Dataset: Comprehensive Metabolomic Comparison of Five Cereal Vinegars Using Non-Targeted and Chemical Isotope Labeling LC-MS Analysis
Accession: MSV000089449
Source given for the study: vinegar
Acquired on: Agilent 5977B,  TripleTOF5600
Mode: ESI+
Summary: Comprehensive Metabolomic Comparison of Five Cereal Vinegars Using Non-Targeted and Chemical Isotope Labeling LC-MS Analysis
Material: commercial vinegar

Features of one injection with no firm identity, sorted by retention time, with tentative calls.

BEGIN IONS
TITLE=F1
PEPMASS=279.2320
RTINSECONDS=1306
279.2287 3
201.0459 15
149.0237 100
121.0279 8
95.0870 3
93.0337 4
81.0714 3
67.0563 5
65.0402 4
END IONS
The ion is C18H31O2+. A better scan would help confirm this. Much of the strong signal is not assigned to this ion.

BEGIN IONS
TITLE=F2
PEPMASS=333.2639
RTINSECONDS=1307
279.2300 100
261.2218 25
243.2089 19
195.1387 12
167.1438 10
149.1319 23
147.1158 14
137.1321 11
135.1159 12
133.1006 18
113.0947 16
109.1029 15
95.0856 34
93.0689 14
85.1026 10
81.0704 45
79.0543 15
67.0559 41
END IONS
Tentative composition C18H37O5+. This ion alone may not settle the call.

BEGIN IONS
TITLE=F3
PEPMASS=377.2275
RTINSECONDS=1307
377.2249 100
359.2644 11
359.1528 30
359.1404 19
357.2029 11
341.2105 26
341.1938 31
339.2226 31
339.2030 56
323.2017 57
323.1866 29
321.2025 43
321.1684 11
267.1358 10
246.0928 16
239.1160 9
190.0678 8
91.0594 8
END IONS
Unassigned.

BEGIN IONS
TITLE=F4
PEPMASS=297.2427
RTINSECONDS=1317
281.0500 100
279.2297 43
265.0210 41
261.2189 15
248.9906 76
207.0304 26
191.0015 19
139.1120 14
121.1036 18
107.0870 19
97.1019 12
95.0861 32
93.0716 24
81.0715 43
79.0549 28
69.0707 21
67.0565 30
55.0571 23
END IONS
Low-mass fragments fit 97.1019 C7H13+, 95.0861 C7H11+, 79.0549 C6H7+, 69.0707 C5H9+.

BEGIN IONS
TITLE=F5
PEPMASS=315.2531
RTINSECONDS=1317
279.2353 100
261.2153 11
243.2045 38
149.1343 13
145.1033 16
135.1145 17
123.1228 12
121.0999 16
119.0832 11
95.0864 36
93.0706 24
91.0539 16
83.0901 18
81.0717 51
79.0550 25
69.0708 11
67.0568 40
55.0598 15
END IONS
The ion is C18H35O4+. A better scan would help confirm this. Much of the strong signal is not assigned to this ion.

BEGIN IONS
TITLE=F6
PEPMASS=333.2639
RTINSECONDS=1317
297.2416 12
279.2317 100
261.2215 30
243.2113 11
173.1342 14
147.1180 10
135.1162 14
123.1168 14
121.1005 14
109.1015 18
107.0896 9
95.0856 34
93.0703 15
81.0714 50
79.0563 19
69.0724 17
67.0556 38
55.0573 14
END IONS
Precursor loses 3 H2O to 279.2317. Low-mass fragments fit 147.1180 C11H15+, 123.1168 C9H15+, 109.1015 C8H13+, 95.0856 C7H11+, 93.0703 C7H9+.

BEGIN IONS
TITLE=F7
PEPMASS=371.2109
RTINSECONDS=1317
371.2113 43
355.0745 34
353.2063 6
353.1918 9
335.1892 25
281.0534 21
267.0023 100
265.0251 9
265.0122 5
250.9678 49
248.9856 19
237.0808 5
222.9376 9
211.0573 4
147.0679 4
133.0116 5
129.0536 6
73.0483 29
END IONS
Likely siloxane background ion. Estimated probability 0.95.

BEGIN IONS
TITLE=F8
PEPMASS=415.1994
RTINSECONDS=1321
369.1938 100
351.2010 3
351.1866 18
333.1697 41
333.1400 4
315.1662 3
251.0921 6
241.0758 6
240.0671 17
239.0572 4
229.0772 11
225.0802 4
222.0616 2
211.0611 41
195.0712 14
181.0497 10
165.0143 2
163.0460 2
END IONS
Precursor loses CH2O2 to 369.1938, CH2O2 + H2O to 351.1866. Formula candidates: C18H31N4O5S+ 0.08.

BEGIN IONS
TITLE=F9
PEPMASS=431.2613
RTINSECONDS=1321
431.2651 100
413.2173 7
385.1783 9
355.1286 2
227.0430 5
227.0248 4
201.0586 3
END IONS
Tentative composition C20H40NaO8+. This ion alone may not settle the call.

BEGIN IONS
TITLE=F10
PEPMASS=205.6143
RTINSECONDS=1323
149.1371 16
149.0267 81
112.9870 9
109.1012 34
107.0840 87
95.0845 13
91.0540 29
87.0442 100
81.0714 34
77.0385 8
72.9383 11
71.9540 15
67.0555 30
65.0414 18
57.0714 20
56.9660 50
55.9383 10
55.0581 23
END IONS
Unassigned.

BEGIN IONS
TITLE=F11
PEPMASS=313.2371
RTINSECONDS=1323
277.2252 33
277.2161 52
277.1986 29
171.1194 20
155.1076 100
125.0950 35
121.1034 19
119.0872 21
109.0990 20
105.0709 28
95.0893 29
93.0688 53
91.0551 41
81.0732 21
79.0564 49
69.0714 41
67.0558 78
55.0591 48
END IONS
The ion is C18H33O4+. This ion alone may not settle the call. Much of the strong signal is not assigned to this ion.

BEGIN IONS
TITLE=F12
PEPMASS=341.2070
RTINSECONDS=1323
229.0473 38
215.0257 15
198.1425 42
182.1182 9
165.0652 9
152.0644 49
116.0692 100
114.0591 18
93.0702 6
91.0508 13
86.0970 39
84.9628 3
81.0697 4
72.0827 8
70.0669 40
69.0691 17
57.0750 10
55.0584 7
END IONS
Low-mass fragments fit 93.0702 C7H9+, 86.0970 C5H12N+, 69.0691 C5H9+. Possible markers: 86.0970 (leucine or isoleucine immonium).

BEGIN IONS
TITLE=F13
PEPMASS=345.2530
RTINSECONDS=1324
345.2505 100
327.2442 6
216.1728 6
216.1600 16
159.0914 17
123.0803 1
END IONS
Precursor loses H2O to 327.2442. Low-mass fragments fit 159.0914 C10H11N2+. Possible markers: 159.0914 (tryptophan immonium).

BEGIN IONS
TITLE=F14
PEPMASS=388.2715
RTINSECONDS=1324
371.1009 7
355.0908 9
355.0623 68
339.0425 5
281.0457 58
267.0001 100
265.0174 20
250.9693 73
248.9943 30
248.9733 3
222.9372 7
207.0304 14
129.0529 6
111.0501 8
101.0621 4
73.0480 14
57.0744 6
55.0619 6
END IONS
Likely siloxane background ion. A better scan would help confirm this. Estimated probability 0.93.

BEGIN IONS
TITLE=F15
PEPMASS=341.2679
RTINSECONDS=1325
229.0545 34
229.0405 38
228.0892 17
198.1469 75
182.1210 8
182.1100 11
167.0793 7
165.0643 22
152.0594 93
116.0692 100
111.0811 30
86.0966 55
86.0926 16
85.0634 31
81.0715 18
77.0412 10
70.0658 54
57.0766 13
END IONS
Low-mass fragments fit 86.0966 C5H12N+, 70.0658 C4H8N+. Possible markers: 86.0966 (leucine or isoleucine immonium), 70.0658 (proline immonium).

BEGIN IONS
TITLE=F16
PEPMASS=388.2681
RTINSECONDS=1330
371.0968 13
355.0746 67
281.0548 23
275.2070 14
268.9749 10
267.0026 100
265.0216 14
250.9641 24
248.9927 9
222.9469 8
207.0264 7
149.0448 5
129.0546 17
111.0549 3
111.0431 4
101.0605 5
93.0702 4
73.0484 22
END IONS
Likely siloxane background ion. Estimated probability 0.95.

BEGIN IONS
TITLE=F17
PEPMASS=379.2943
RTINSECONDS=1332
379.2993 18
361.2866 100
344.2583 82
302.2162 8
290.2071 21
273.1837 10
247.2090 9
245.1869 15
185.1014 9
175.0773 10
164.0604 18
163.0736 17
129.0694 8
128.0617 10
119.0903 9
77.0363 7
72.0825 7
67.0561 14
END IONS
Precursor loses H2O to 361.2866, H2O + NH3 to 344.2583. Formula candidates: C22H39N2O3+ 0.92. Top candidate: [M+H]+ of C22H38N2O3. Under C22H39N2O3+: assigned ions: 361.2866 C22H37N2O2+, 344.2583 C22H34NO2+, 245.1869 C12H25N2O3+, 129.0694 C10H9+.

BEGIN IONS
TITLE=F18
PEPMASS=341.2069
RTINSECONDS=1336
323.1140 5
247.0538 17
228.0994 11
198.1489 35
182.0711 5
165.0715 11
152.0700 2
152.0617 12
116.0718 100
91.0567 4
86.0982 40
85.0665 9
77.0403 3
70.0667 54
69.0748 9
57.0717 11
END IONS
Low-mass fragments fit 165.0715 C13H9+, 116.0718 C5H10NO2+.

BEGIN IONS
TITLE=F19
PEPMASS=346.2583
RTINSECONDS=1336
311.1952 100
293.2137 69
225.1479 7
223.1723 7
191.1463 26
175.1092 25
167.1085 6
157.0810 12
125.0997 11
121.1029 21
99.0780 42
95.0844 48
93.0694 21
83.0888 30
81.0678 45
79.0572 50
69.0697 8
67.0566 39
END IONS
Tentative composition C18H36NO5+. Much of the strong signal is not assigned to this ion.

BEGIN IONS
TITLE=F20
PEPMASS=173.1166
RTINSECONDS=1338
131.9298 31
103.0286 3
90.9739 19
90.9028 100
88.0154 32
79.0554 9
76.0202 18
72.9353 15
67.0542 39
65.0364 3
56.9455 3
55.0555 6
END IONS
Tentative composition C9H17O3+. This ion alone may not settle the call. Much of the strong signal is not assigned to this ion.

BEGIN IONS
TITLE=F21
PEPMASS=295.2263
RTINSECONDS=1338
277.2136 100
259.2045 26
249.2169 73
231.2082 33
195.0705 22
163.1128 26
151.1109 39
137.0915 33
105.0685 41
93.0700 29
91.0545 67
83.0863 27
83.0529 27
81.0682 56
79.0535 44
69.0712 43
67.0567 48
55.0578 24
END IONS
The ion is C18H31O3+.

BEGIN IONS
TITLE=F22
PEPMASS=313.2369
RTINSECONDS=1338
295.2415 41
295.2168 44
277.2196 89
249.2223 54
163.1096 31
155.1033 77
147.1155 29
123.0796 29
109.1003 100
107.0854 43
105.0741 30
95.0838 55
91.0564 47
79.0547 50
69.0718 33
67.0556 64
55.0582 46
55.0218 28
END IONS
The ion is C18H33O4+. Much of the strong signal is not assigned to this ion.

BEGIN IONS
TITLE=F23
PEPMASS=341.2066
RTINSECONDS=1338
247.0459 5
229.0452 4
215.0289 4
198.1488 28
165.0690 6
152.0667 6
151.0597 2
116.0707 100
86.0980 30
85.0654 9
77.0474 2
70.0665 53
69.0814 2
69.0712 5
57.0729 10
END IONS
Low-mass fragments fit 116.0707 C5H10NO2+, 85.0654 C5H9O+.

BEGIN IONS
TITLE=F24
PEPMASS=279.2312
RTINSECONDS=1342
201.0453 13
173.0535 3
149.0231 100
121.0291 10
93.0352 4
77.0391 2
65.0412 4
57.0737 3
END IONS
Tentative composition C18H31O2+. The call may need more than this one scan. Much of the strong signal is not assigned to this ion.

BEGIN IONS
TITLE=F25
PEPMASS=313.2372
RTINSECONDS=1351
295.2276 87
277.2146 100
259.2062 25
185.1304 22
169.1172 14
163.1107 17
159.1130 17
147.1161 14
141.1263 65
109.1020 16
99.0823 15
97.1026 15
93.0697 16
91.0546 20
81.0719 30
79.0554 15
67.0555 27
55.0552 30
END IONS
The ion is C18H33O4+. Estimated probability 1.00.
Peaks: 295.2276 C18H31O3+ | 259.2062 C18H27O+ | 147.1161 C11H15+ | 109.1020 C8H13+ | 97.1026 C7H13+ | 93.0697 C7H9+ | 91.0546 C7H7+ | 79.0554 C6H7+ | 67.0555 C5H7+ | 55.0552 C4H7+
